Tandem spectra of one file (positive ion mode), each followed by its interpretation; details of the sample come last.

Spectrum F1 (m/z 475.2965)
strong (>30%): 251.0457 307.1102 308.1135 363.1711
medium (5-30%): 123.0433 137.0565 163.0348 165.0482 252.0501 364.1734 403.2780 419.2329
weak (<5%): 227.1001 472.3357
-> Best ion formula, uncertain: C28H44O4P+. This scan alone may not settle the call. Eluted at 8.1 min.

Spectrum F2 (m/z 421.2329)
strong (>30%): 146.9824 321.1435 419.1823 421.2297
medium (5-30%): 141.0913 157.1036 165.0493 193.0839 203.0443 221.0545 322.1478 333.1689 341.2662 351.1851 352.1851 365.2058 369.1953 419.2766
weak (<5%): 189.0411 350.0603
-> Precursor loses HPO3 to 341.2662. Low-mass fragments fit 141.0913 C8H13O2+. No confident formula. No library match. Eluted at 6.7 min.

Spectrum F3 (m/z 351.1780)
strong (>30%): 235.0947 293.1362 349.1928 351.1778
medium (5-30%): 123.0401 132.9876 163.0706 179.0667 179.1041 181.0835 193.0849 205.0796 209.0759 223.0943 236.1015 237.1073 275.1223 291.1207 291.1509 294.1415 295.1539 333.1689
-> Likely formula C17H28O6 ([M+Na]+, ion C17H28NaO6+). This scan alone may not settle the call. Eluted at 10.3 min.
Peak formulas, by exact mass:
- 179.1041 C9H16NaO2+
- 181.0835 C8H14NaO3+
- 223.0943 C10H16NaO4+
- 235.0947 C11H16NaO4+
- 291.1207 C14H20NaO5+
- 293.1362 C14H22NaO5+
- 295.1539 C16H23O5+
- 333.1689 C17H26NaO5+
- 351.1778 precursor

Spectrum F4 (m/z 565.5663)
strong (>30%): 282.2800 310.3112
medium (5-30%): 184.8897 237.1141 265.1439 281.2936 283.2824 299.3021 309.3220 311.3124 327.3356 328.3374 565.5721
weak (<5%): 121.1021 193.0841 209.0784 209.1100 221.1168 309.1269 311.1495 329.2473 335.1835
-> [M+H]+ of C36H72N2O2; probably N-[2-(hexadecanoylamino)ethyl]octadecanamide, CCCCCCCCCCCCCCCCCC(=O)NCCNC(=O)CCCCCCCCCCCCCCC or a near isomer. Likely class: Fatty Acyls. This scan alone may not settle the call. Eluted at 9.0 min.
Chance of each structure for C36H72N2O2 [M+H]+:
- N-[2-(hexadecanoylamino)ethyl]octadecanamide, CCCCCCCCCCCCCCCCCC(=O)NCCNC(=O)CCCCCCCCCCCCCCC: 0.74
- none of these: 0.26
Peak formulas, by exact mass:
- 121.1021 C9H13+
- 282.2800 C18H36NO+
- 310.3112 C20H40NO+
- 565.5721 precursor

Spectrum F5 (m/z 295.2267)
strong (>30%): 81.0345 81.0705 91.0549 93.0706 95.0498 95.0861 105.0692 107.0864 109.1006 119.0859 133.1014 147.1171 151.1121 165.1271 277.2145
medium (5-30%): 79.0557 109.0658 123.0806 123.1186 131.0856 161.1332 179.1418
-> A weak lead: FA 18:3;O, C18H30O3, [M+H]+. Eluted at 6.7 min.
Peak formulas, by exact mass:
- 81.0345 C5H5O+
- 81.0705 C6H9+
- 91.0549 C7H7+
- 93.0706 C7H9+
- 95.0498 C6H7O+
- 95.0861 C7H11+
- 105.0692 C8H9+
- 107.0864 C8H11+
- 109.0658 C7H9O+
- 109.1006 C8H13+
- 119.0859 C9H11+
- 123.0806 C8H11O+
- 131.0856 C10H11+
- 133.1014 C10H13+
- 147.1171 C11H15+
- 151.1121 C10H15O+
- 161.1332 C12H17+
- 165.1271 C11H17O+

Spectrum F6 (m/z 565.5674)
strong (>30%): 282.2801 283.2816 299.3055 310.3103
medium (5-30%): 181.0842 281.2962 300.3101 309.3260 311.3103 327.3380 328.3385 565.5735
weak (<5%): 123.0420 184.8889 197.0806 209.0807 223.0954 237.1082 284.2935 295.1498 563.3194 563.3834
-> [M+H]+ of C36H72N2O2; probably N-[2-(hexadecanoylamino)ethyl]octadecanamide, CCCCCCCCCCCCCCCCCC(=O)NCCNC(=O)CCCCCCCCCCCCCCC or a near isomer. Eluted at 9.2 min.
Chance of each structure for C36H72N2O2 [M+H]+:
- N-[2-(hexadecanoylamino)ethyl]octadecanamide, CCCCCCCCCCCCCCCCCC(=O)NCCNC(=O)CCCCCCCCCCCCCCC: 0.72
- none of these: 0.28
Peak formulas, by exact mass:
- 281.2962 C18H37N2+
- 282.2801 C18H36NO+
- 299.3055 C18H39N2O+
- 309.3260 C20H41N2+
- 310.3103 C20H40NO+
- 327.3380 C20H43N2O+
- 565.5735 precursor

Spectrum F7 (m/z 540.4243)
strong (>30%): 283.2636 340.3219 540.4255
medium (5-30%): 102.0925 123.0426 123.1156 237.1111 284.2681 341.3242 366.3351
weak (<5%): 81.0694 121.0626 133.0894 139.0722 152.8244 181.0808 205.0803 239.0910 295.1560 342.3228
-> Likely formula C31H57NO6 ([M+H]+, ion C31H58NO6+). Likely class: Fatty Acyls. Eluted at 7.4 min.
Chance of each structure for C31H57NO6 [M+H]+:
- CCCCCCCCCCCCCCCC(=O)OCCN1C(C)(C)CC(OC(=O)CCC(=O)O)CC1(C)C (in silico): 0.23
- none of these: 0.77
Peak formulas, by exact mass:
- 81.0694 C6H9+
- 102.0925 C5H12NO+
- 283.2636 C18H35O2+
- 340.3219 C21H42NO2+
- 540.4255 precursor

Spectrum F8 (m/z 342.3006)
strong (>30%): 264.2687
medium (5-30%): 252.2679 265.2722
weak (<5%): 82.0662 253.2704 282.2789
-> Probably Cer 20:1;O2, C20H39NO3, as [M+H]+. Eluted at 7.0 min.
Peak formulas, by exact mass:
- 264.2687 C18H34N+

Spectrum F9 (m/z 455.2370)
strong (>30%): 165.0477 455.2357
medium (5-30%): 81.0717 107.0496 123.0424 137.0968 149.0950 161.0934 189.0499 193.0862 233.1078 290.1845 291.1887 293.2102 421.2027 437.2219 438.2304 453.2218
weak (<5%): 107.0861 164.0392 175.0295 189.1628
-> Low-mass fragments fit 137.0968 C9H13O+, 107.0861 C8H11+, 107.0496 C7H7O+. No confident formula. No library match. Eluted at 6.6 min.

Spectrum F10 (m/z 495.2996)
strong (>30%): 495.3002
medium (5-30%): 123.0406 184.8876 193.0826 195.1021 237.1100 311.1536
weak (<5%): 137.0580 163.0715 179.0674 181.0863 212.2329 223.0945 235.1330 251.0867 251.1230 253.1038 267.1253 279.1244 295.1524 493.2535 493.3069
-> Best ion formula, uncertain: C29H45NaO3P+. Another ion of the same compound would help confirm this. Eluted at 9.1 min.

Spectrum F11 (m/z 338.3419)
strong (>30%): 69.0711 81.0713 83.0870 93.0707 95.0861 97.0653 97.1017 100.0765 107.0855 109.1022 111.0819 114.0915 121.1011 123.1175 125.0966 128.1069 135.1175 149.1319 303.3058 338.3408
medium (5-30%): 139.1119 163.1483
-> Likely formula C22H43NO ([M+H]+, ion C22H44NO+). Eluted at 9.6 min.
Peak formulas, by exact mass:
- 93.0707 C7H9+
- 95.0861 C7H11+
- 97.0653 C6H9O+
- 97.1017 C7H13+
- 100.0765 C5H10NO+
- 107.0855 C8H11+
- 109.1022 C8H13+
- 114.0915 C6H12NO+
- 121.1011 C9H13+
- 123.1175 C9H15+
- 125.0966 C8H13O+
- 128.1069 C7H14NO+
- 135.1175 C10H15+
- 139.1119 C9H15O+
- 149.1319 C11H17+
- 163.1483 C12H19+
- 303.3058 C22H39+
- 338.3408 precursor

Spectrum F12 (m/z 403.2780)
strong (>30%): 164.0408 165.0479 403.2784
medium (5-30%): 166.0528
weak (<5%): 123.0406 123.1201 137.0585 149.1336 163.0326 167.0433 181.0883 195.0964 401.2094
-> Tentative formulas, best first: C24H39N2OS+ (67% of fragment height). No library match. Eluted at 8.5 min.

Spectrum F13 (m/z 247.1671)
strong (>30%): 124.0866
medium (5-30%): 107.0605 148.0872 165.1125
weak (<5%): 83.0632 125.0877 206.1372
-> Best ion formula, uncertain: C12H19N6+. Eluted at 9.2 min.
Peak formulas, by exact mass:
- 107.0605 C6H7N2+
- 124.0866 C6H10N3+
- 148.0872 C8H10N3+

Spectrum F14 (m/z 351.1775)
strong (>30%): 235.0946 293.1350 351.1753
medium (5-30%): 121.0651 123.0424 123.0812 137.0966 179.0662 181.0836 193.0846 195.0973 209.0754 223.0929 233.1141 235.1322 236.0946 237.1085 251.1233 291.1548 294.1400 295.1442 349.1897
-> Best ion formula, uncertain: C17H28NaO6+. This scan alone may not settle the call. Eluted at 9.7 min.

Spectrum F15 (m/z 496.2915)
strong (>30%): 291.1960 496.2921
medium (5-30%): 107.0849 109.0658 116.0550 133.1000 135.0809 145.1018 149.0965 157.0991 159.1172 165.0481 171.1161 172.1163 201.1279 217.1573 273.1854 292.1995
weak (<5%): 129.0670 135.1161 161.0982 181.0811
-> Low-mass fragments fit 159.1172 C12H15+, 149.0965 C10H13O+, 145.1018 C11H13+, 135.0809 C9H11O+. No confident formula. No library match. Eluted at 6.0 min.

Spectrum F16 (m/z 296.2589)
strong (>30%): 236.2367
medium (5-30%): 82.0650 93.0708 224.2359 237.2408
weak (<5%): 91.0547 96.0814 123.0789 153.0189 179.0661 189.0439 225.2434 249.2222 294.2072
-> Probably Cer 18:1;O2, C18H35NO3, as [M+H-H2O]+. Eluted at 6.3 min.
Peak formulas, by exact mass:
- 82.0650 C5H8N+
- 93.0708 C7H9+
- 96.0814 C6H10N+
- 236.2367 C16H30N+

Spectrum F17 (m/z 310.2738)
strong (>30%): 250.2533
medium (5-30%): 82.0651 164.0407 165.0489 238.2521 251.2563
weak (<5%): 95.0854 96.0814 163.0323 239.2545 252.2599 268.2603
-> Precursor loses C2H4O2 to 250.2533. Tentative formulas, best first: C19H36NO2+ (44% of fragment height). Assuming C19H36NO2+: peaks explained: 250.2533 C17H32N+, 82.0651 C5H8N+. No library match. Eluted at 6.6 min.

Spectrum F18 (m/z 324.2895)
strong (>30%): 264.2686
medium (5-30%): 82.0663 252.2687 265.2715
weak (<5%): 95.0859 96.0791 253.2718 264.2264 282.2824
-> A weak lead: Cer 20:1;O2, C20H39NO3, [M+H-H2O]+. This scan alone may not settle the call. Eluted at 6.9 min.
Peak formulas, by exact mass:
- 82.0663 C5H8N+
- 252.2687 C17H34N+
- 264.2686 C18H34N+

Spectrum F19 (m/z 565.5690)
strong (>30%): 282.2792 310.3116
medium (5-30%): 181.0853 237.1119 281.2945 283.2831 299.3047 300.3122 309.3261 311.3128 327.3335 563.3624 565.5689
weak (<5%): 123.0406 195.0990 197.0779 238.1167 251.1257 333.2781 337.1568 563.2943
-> [M+H]+ of C36H72N2O2; probably N-[2-(hexadecanoylamino)ethyl]octadecanamide, CCCCCCCCCCCCCCCCCC(=O)NCCNC(=O)CCCCCCCCCCCCCCC or a near isomer. Likely class: Fatty Acyls. This scan alone may not settle the call. Eluted at 9.0 min.
Chance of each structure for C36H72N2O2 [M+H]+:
- N-[2-(hexadecanoylamino)ethyl]octadecanamide, CCCCCCCCCCCCCCCCCC(=O)NCCNC(=O)CCCCCCCCCCCCCCC: 0.71
- none of these: 0.29
Peak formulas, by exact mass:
- 281.2945 C18H37N2+
- 282.2792 C18H36NO+
- 309.3261 C20H41N2+
- 310.3116 C20H40NO+
- 565.5689 precursor

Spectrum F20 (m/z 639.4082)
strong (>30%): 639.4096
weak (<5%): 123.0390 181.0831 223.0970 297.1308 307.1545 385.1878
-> [M+Na]+ of C33H60O10; best candidate, uncertain: Nonoxynol-9, CCCCCCCCCc1ccc(OCCOCCOCCOCCOCCOCCOCCOCCOCCO)cc1. Eluted at 7.1 min.
Chance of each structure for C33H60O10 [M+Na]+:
- Nonoxynol-9, CCCCCCCCCc1ccc(OCCOCCOCCOCCOCCOCCOCCOCCOCCO)cc1: 0.55
- none of these: 0.45
Peak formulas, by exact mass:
- 181.0831 C8H14NaO3+
- 223.0970 C12H15O4+
- 297.1308 C13H22NaO6+
- 307.1545 C17H23O5+
- 385.1878 C19H29O8+
- 639.4096 precursor

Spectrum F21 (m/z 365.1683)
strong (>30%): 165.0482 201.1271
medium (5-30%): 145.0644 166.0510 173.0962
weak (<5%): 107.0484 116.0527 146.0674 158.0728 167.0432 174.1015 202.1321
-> Tentative formulas, best first: C22H25N2OS+ (67% of fragment height). The first would be C22H24N2OS as [M+H]+. Assuming C22H25N2OS+: fragments: 201.1271 C14H17O+, 173.0962 C12H13O+, 145.0644 C10H9O+. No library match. Eluted at 6.2 min.

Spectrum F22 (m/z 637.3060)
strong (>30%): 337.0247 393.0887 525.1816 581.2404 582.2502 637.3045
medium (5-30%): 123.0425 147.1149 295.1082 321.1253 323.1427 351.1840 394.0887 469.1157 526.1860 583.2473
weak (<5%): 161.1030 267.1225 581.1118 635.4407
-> Best ion formula, uncertain: C33H51O8P2+. Eluted at 8.2 min.
Chance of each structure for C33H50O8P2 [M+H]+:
- CC(C)(C)c1ccc(OP2(=O)OCC3(CO2)COP(=O)(Oc2ccc(C(C)(C)C)cc2C(C)(C)C)OC3)c(C(C)(C)C)c1: 0.47
- none of these: 0.53
Peak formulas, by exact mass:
- 267.1225 C14H19O5+
- 295.1082 C8H25O7P2+
- 321.1253 C17H22O4P+
- 337.0247 C11H15O8P2+
- 351.1840 C16H33O4P2+
- 393.0887 C15H23O8P2+
- 525.1816 C25H35O8P2+
- 582.2502 C29H44O8P2+•
- 637.3045 precursor

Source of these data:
Source: Ceratotherium simum simum
Instrument: maXis
Preparation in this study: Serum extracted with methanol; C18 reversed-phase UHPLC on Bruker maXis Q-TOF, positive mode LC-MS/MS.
Sample: extract: methanol; treatment: digested; material: serum
Dataset: SD Zoo - Rhino serum - 2020
Tags: Rhino, serum metabolome
MassIVE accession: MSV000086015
